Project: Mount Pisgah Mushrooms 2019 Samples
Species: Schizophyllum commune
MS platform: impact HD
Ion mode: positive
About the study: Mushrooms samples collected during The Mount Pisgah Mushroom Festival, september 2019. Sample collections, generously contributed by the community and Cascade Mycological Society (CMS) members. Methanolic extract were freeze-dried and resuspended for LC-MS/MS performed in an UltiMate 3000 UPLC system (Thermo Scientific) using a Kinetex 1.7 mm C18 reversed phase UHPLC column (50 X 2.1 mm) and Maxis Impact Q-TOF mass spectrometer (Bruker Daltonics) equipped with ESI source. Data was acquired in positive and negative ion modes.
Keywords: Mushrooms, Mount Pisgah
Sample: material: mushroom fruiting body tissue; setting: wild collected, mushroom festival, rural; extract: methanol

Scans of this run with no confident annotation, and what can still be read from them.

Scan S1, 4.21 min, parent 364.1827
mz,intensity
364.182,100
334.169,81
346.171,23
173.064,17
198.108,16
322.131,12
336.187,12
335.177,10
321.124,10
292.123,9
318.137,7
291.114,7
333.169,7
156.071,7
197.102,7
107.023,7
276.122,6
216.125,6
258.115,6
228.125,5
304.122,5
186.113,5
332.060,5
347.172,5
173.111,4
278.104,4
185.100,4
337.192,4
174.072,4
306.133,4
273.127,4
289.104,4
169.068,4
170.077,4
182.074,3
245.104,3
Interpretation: Neutral losses: H2O to 346.171, CO to 336.187. Formula: undetermined. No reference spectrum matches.

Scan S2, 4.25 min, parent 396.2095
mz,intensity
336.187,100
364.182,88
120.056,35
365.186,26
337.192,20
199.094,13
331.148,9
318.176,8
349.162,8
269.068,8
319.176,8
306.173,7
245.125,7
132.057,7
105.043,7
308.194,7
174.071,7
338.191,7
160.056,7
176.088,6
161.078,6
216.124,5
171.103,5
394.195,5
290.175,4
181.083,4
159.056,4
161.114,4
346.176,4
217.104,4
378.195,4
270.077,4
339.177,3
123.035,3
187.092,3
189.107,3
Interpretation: Neutral losses: CH4O to 364.182, C2H4O2 to 336.187. Formula: undetermined. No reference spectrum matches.

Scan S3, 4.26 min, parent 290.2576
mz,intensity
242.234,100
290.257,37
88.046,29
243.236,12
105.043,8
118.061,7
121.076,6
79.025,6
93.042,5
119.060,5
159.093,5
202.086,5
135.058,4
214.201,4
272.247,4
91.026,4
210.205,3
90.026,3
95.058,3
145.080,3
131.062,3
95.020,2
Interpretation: Small ions: 121.076 C7H9N2+, 119.060 C7H7N2+. Formula: undetermined. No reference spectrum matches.

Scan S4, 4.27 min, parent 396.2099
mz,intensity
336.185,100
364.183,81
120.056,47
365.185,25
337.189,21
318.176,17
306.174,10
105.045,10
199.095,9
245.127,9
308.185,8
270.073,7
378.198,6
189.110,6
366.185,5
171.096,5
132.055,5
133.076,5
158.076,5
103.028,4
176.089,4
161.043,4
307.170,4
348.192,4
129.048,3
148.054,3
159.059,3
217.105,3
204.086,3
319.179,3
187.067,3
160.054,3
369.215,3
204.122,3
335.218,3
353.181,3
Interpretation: Neutral losses: CH4O to 364.183. Small ions: 105.045 C6H5N2+. Formula: undetermined. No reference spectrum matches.

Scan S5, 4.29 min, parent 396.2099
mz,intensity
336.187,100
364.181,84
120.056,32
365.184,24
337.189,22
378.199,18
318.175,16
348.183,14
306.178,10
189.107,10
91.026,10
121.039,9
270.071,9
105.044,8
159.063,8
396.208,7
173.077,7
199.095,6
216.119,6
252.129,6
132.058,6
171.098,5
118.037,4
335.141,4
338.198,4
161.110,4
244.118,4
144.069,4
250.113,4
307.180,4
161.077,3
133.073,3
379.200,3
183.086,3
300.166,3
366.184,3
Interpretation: Neutral losses: H2O to 378.199, CH4O to 364.181, C2H4O2 to 336.187. Small ions: 105.044 C6H5N2+. Formula: undetermined. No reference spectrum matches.

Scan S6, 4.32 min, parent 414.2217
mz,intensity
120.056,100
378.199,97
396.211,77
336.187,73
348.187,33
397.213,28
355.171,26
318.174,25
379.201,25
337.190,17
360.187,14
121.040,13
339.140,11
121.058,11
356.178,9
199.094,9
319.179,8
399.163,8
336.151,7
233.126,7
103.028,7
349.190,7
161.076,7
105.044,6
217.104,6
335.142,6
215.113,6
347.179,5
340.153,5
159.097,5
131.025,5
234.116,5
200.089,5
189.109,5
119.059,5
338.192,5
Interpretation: Neutral losses: H2O to 396.211, 2 H2O to 378.199. Formula candidates: C23H32N3O2S+, score 0.59. Top candidate: [M+H]+ of C23H31N3O2S. Assuming C23H32N3O2S+: assigned ions: 396.211 C23H30N3OS+, 378.199 C23H28N3S+, 356.178 C20H26N3OS+, 355.171 C22H27O2S+, 347.179 C19H27N2O2S+, 336.151 C20H22N3S+, 217.104 C14H17S+, 121.040 C6H5N2O+, 120.056 C6H6N3+, 105.044 C6H5N2+. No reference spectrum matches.

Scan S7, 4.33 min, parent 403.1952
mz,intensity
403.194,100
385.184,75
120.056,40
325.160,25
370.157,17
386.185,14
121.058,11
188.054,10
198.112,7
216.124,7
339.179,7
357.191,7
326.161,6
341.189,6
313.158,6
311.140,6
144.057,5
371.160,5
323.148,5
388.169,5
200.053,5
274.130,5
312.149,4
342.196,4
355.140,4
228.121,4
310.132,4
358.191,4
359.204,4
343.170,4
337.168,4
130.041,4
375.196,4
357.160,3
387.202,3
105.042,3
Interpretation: Neutral losses: H2O to 385.184. Formula candidates: C18H28N4NaO5+, score 0.08. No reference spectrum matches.

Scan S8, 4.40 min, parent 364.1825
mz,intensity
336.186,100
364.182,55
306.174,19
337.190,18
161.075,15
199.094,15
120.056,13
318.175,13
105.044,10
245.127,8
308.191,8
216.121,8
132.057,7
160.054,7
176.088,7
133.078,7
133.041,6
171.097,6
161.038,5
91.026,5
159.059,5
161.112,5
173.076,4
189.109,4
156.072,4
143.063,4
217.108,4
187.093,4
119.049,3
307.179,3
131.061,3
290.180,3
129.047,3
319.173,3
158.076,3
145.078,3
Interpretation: Neutral losses: CO to 336.186, CH2O2 to 318.175. Formula: undetermined. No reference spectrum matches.

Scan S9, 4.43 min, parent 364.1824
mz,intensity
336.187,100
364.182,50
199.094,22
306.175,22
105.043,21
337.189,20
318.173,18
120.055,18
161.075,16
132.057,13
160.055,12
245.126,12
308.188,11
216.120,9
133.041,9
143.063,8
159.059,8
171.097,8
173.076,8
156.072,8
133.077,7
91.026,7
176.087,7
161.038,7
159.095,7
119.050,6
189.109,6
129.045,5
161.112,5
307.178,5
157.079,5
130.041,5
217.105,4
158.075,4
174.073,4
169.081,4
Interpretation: Neutral losses: CO to 336.187. Small ions: 129.045 C8H5N2+, 120.055 C6H6N3+. Formula: undetermined. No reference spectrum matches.

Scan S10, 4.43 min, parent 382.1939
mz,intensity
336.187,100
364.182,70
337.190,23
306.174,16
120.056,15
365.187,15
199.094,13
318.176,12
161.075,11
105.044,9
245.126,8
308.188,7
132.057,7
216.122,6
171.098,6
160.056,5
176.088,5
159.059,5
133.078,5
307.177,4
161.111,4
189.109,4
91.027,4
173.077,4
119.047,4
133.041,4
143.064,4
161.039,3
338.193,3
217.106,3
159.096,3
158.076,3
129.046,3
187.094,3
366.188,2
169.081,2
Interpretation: Neutral losses: H2O to 364.182, CH2O2 to 336.187, CH2O2 + H2O to 318.176. Formula: undetermined. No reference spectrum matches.

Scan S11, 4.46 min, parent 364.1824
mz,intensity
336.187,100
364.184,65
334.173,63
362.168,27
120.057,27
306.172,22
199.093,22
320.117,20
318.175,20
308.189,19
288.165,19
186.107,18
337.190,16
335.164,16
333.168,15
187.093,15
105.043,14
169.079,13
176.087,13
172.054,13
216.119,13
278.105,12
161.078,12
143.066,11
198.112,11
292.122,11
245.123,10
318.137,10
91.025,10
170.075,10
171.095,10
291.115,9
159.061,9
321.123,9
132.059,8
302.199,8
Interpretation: Neutral losses: CO to 336.187, CH2O2 to 318.175. Formula: undetermined. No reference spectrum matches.

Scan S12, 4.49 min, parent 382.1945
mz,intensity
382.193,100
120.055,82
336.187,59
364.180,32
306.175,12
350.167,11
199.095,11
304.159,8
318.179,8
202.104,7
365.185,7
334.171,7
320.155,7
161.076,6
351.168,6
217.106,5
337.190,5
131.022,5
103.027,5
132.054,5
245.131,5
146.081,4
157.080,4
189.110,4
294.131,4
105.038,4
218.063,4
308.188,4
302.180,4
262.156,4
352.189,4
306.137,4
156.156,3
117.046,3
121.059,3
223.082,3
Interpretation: Neutral losses: CH4O to 350.167. Small ions: 146.081 C6H12NO3+, 120.055 C6H6N3+. Formula: undetermined. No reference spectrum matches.

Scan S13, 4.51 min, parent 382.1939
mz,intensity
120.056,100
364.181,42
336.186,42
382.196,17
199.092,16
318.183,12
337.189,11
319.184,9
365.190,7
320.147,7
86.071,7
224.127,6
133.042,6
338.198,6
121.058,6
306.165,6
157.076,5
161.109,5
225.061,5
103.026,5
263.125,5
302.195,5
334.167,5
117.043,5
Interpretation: Small ions: 157.076 C10H9N2+, 86.071 C3H8N3+. Formula: undetermined. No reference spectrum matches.

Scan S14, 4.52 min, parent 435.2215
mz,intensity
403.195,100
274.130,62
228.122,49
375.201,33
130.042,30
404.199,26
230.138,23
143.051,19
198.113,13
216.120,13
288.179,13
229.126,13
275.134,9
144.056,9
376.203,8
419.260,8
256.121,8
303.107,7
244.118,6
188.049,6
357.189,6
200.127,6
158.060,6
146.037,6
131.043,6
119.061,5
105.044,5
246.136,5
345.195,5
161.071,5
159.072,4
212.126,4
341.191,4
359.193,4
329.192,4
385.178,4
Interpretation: Neutral losses: CH4O to 403.195, C2H4O2 to 375.201. Formula: undetermined. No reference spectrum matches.

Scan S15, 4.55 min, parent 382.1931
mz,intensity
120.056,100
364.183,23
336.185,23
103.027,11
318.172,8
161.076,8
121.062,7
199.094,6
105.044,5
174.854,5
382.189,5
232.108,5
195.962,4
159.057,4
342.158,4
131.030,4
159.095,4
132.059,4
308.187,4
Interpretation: Neutral losses: H2O to 364.183, CH2O2 to 336.185. Small ions: 105.044 C6H5N2+. Formula candidates: C22H25FN3O2+, score 0.48. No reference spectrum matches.

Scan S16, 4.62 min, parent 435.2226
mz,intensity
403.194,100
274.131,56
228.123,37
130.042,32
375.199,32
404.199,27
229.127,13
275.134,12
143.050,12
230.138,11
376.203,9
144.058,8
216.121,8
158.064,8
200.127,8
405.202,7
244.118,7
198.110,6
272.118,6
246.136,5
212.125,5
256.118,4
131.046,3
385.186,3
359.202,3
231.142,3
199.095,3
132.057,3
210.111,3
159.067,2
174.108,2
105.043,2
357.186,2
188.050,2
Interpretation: Neutral losses: CH4O to 403.194, C2H4O2 to 375.199. Formula: undetermined. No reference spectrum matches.
